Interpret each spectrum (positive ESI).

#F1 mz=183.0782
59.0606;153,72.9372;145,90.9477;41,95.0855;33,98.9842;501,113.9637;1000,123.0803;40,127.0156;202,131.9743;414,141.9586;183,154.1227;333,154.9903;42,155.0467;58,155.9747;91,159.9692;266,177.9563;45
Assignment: Tentative composition C6H16O4P+. Some main peaks are unassigned, so the spectrum may be mixed. Retention time: 4.2 min.

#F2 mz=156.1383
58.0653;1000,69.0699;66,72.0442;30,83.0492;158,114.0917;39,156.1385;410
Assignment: [M+H]+ of C9H17NO; a weak lead is Triacetonamine, CC1(C)CC(=O)CC(C)(C)N1 or something close to it. Class: Piperidines. Retention time: 4.2 min.
Ranked candidates for C9H17NO [M+H]+: Triacetonamine, CC1(C)CC(=O)CC(C)(C)N1, p=42%; other, p=58%
Peak assignments: 58.0653 = C3H8N+ loss of C6H10O; 69.0699 = C5H9+ loss of C4H9NO; 83.0492 = C5H7O+ loss of C4H11N; 156.1385 = C9H18NO+ (precursor)

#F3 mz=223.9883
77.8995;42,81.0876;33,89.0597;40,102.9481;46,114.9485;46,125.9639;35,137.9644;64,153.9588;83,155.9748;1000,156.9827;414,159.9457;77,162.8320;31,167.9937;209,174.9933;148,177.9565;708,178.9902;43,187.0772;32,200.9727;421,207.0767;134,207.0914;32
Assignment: Likely inorganic or metal-containing ion. Retention time: 4.3 min.

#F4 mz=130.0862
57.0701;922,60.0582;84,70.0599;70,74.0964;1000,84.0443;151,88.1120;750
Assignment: Likely formula C6H11NO2 ([M+H]+, ion C6H12NO2+). Retention time: 4.3 min.
Peak assignments: 57.0701 = C4H9+ loss of C2H3NO2; 74.0964 = C4H12N+ loss of C2O2; 84.0443 = C4H6NO+ loss of C2H6O

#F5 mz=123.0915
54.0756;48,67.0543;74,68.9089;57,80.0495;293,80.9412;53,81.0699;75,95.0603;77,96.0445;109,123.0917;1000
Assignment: Mass differences fit C2H4 to 95.0603. By mass alone: 95.0603 C5H7N2+, 81.0699 C6H9+, 80.0495 C5H6N+, 67.0543 C5H7+. Retention time: 4.3 min.

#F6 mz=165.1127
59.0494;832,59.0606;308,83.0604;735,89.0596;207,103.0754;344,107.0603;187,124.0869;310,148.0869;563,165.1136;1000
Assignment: The ion is C8H13N4+. May be an in-source fragment. Retention time: 4.3 min.
Peak assignments: 59.0606 = C2H7N2+; 83.0604 = C4H7N2+ loss of C4H6N2; 107.0603 = C6H7N2+ loss of C2H6N2; 124.0869 = C6H10N3+ loss of C2H3N; 148.0869 = C8H10N3+ loss of NH3; 165.1136 = C8H13N4+ (precursor)

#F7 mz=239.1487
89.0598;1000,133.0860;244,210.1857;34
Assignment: [M+H]+ of C10H22O6; probably pentaethylene glycol, OCCOCCOCCOCCOCCO or a near isomer. Retention time: 4.3 min.
Ranked candidates for C10H22O6 [M+H]+: pentaethylene glycol, OCCOCCOCCOCCOCCO, p=44%; other, p=56%
Peak assignments: 89.0598 = C4H9O2+; 133.0860 = C6H13O3+

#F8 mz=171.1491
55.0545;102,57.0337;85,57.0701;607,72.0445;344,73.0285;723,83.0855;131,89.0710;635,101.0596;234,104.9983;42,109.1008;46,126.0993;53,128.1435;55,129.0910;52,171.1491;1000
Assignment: Likely formula C9H18N2O ([M+H]+, ion C9H19N2O+). Retention time: 4.3 min.
Ranked candidates for C9H18N2O [M+H]+: 3-Cyclohexyl-1,1-dimethylurea, CN(C)C(=O)NC1CCCCC1, p=14%; other, p=86%
Peak assignments: 55.0545 = C4H7+; 57.0337 = C3H5O+; 57.0701 = C4H9+; 72.0445 = C3H6NO+ loss of C6H13N; 83.0855 = C6H11+ loss of C3H8N2O; 89.0710 = C3H9N2O+ loss of C6H10; 109.1008 = C8H13+ loss of CH6N2O; 128.1435 = C8H18N+ loss of HNCO; 171.1491 = C9H19N2O+ (precursor)

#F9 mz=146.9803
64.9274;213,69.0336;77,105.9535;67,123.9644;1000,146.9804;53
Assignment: Likely inorganic or metal-containing ion. Retention time: 4.3 min.

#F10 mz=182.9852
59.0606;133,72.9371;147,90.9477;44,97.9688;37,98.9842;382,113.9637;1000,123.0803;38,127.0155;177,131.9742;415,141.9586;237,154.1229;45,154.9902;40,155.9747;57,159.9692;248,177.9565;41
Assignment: Likely inorganic or metal-containing ion. Retention time: 4.4 min.

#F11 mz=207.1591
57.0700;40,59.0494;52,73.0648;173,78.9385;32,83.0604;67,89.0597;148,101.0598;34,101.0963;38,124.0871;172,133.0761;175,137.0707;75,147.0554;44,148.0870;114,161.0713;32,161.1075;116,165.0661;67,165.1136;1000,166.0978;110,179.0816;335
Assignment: Likely formula C10H22O4 ([M+H]+, ion C10H23O4+). Retention time: 4.4 min.

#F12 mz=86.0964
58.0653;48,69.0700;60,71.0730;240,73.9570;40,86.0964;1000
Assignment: Likely formula C5H11N ([M+H]+, ion C5H12N+). Retention time: 4.4 min.
Ranked candidates: n,n,n-trimethylethenaminium, C=C[N+](C)(C)C as [M]+, p=9%; 2-ethyl-1-methylaziridine, CCC1CN1C as [M+H]+, p=7%; 1,2,3-trimethylaziridine, CC1C(C)N1C as [M+H]+ (in silico), p=3%; other, p=81%
Peak assignments: 58.0653 = C3H8N+ loss of C2H4; 69.0700 = C5H9+ loss of NH3; 86.0964 = C5H12N+ (precursor)

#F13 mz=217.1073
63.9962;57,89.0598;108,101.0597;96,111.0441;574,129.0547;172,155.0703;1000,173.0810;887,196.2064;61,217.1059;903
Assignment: [M+H]+ of C10H16O5; a weak lead is Lactone G (AA-DEG), O=C1CCCCC(=O)OCCOCCO1 or something close to it. Retention time: 4.4 min.
Ranked candidates for C10H16O5 [M+H]+: Lactone G (AA-DEG), O=C1CCCCC(=O)OCCOCCO1, p=30%; other, p=70%
Peak assignments: 89.0598 = C4H9O2+; 101.0597 = C5H9O2+; 111.0441 = C6H7O2+; 129.0547 = C6H9O3+ loss of C4H8O2; 155.0703 = C8H11O3+ loss of C2H6O2; 173.0810 = C8H13O4+ loss of C2H4O; 217.1059 = C10H17O5+ (precursor)

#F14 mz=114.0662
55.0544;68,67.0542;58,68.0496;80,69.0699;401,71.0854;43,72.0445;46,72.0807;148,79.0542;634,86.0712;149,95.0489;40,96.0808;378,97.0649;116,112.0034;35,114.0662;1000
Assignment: The ion is C4H8N3O+. Retention time: 4.4 min.

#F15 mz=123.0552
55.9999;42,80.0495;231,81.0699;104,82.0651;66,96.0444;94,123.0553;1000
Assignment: [M+H]+ of C6H6N2O; a weak lead is Isonicotinamide, NC(=O)c1ccncc1 or something close to it. Retention time: 4.4 min.
Ranked candidates for C6H6N2O [M+H]+: Nicotinamide, NC(=O)c1cccnc1, p=30%; Isonicotinamide, NC(=O)c1ccncc1, p=30%; 4H-pyrrolo[1,2-e][1,2,5]oxadiazine, C1=NOc2cccn2C1, p=3%; other, p=37%
Peak assignments: 80.0495 = C5H6N+ loss of HNCO; 96.0444 = C5H6NO+ loss of HCN; 123.0553 = C6H7N2O+ (precursor)

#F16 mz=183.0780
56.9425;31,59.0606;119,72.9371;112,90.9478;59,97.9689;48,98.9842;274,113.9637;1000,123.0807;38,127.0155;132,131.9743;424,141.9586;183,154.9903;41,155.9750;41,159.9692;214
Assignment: Tentative composition C6H16O4P+. Some main peaks are unassigned, so the spectrum may be mixed. Retention time: 4.4 min.

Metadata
Organism or sample type: Komagataella phaffii
Instrument: Q Exactive HF
Method: HILIC BEH Amide, positive mode, Q Exactive HF, ddMS2
Data set: Komagataella phaffii metabolites BEH Amide 10mM HCOONH4 17min
Keywords: yeast, HILIC, metabolites
MassIVE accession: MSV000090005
